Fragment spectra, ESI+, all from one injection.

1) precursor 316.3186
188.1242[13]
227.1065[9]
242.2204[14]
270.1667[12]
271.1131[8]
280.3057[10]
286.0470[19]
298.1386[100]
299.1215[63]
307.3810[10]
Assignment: Ion formula probably C19H42NO2+. Some main peaks are unassigned, so the spectrum may be mixed. Elutes at 165 s.

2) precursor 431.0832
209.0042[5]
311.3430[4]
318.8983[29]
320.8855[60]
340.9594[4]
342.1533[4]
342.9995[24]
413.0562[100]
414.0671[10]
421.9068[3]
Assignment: Likely inorganic or metal-containing ion. A better scan would help confirm this. Elutes at 171 s.

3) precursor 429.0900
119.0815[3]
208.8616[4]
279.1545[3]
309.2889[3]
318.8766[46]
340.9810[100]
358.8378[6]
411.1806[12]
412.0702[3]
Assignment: Likely inorganic or metal-containing ion. A better scan would help confirm this. Elutes at 172 s.

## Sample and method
Organism or sample type: Homo sapiens
Instrument: LTQ Orbitrap Velos
Preparation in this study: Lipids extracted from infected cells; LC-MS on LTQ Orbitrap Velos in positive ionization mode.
Material: cells
Time: 48 h post-infection
Treatment: icSARS-CoV delta ORF6 mutant infection
Strain: 2B4
Dose: MOI 5
Method: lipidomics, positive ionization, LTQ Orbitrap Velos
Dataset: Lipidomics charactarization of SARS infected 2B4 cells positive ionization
Keywords: proteomics
Accession: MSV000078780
